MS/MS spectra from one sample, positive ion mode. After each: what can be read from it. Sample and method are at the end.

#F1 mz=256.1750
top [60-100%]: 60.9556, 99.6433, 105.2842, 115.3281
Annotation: Tentative composition C10H26NO6+. This ion alone may not settle the call. Much of the strong signal is not assigned to this ion. It comes off at 13.0 min. CE 50.

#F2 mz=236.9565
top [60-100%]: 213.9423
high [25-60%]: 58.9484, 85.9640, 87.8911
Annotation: Likely inorganic or metal-containing ion. It comes off at 13.0 min. CE 50.

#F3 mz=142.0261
top [60-100%]: 44.0494 [C2H6N+ (loss of H3PO4)]
Annotation: Composition C2H9NO4P+; not identified further. A better scan would help confirm this. It comes off at 13.0 min. CE 50.
Possible structures for C2H8NO4P [M+H]+ (probability): Ethanolamine phosphate, NCCOP(=O)(O)O: 19% | something else: 81%

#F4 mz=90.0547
top [60-100%]: 44.0494 [C2H6N+ (loss of CH2O2)]
high [25-60%]: 72.0809
mid [5-25%]: 42.9073, 65.9984, 68.9448
Annotation: Likely formula C3H7NO2 ([M+H]+, ion C3H8NO2+). It comes off at 13.0 min. CE 50.
Possible structures for C3H7NO2 [M+H]+ (probability): Sarcosine, CNCC(=O)O: 36% | beta-Alanine, NCCC(=O)O: 4% | something else: 60%

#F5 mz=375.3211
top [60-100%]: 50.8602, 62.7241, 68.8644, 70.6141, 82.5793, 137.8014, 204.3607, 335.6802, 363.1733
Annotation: Tentative composition C20H43N2O4+. A better scan would help confirm this. Much of the strong signal is not assigned to this ion. It comes off at 13.0 min. CE 50.

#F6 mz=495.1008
top [60-100%]: 81.0334 [C5H5O+]
high [25-60%]: 86.0963 [C5H12N+], 306.9737 [C7H10NaO8P2+]
mid [5-25%]: 125.8974, 152.0656 [C3H10N3O4+], 206.0551, 366.0495 [C12H18NO8P2+]
Annotation: Likely formula C14H26N4O10P2 ([M+Na]+, ion C14H26N4NaO10P2+). This ion alone may not settle the call. It comes off at 13.0 min. CE 50.

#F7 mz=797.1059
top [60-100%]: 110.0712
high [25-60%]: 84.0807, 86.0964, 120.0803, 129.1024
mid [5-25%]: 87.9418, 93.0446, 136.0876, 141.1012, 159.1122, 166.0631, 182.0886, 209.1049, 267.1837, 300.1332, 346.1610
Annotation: Low-mass fragments fit 159.1122 C7H15N2O2+, 129.1024 C6H13N2O+, 120.0803 C8H10N+, 110.0712 C5H8N3+, 93.0446 C5H5N2+, 86.0964 C5H12N+, 84.0807 C5H10N+. Possible markers: 120.0803 (phenylalanine immonium), 110.0712 (histidine immonium), 86.0964 (leucine or isoleucine immonium). The spectrum may be mixed. It comes off at 13.0 min. CE 50.

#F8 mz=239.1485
top [60-100%]: 89.0598 [C4H9O2+]
mid [5-25%]: 64.3408, 81.6374, 131.1174
Annotation: Composition C10H23O6+; not identified further. A better scan would help confirm this. It comes off at 13.0 min. CE 50.
Possible structures for C10H22O6 [M+H]+ (probability): pentaethylene glycol, OCCOCCOCCOCCOCCO: 40% | something else: 60%

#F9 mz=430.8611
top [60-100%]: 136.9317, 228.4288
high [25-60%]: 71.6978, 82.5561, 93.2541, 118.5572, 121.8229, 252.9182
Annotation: Likely inorganic or metal-containing ion. A better scan would help confirm this. It comes off at 13.0 min. CE 50.

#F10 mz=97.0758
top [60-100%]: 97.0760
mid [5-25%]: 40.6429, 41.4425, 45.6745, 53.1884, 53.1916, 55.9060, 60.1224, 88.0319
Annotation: Tentative composition C5H9N2+. A better scan would help confirm this. It comes off at 13.0 min. CE 50.

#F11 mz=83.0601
top [60-100%]: 42.0337 [C2H4N+ (loss of C2H3N)]
high [25-60%]: 83.0602 [C4H7N2+ (precursor)]
Annotation: Composition C4H7N2+; not identified further. A better scan would help confirm this. It comes off at 13.0 min. CE 50.

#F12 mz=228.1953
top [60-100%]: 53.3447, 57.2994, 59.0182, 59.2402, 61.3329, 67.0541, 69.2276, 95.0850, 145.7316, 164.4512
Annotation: Composition C13H26NO2+; not identified further. Much of the strong signal is not assigned to this ion. It comes off at 13.0 min. CE 50.

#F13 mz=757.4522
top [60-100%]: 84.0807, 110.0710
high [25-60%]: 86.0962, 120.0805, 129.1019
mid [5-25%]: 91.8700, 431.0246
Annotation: Low-mass fragments fit 129.1019 C6H13N2O+, 120.0805 C8H10N+, 110.0710 C5H8N3+, 86.0962 C5H12N+, 84.0807 C5H10N+. Possible markers: 120.0805 (phenylalanine immonium), 110.0710 (histidine immonium), 86.0962 (leucine or isoleucine immonium). The spectrum may be mixed. It comes off at 13.0 min. CE 50.

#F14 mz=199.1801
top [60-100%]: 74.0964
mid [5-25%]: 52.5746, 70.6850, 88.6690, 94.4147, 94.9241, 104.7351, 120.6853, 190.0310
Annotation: Likely formula C11H22N2O ([M+H]+, ion C11H23N2O+). Much of the strong signal is not assigned to this ion. It comes off at 13.0 min. CE 50.

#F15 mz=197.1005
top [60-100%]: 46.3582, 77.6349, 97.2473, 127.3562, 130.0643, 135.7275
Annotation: Composition C6H14N4NaO2+; not identified further. A better scan would help confirm this. Much of the strong signal is not assigned to this ion. It comes off at 13.0 min. CE 50.

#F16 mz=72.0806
top [60-100%]: 72.0807 [C4H10N+ (precursor)]
high [25-60%]: 55.0542 [C4H7+ (loss of NH3)]
mid [5-25%]: 40.6709, 44.0494 [C2H6N+ (loss of C2H4)], 44.4648, 67.1132, 67.6138
Annotation: Likely formula C4H9N ([M+H]+, ion C4H10N+). It comes off at 13.0 min. CE 50.
Possible structures (probability): Pyrrolidine, C1CCNC1 as [M+H]+: 22% | 1-aminobutan-2-ol, CCC(O)CN as [M+H-H2O]+: 3% | something else: 75%

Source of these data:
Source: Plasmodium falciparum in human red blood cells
Instrument: Thermo Orbitrap Exploris 240
This injection: time: 12 h; treatment: vehicle (DMSO); material: red blood cells; strain: PfD7-GFP; health: infected; chromatography: HILIC; Atlantis Premier BEH Z-HILIC (100 x 2.1mm, 1.7um)
Study: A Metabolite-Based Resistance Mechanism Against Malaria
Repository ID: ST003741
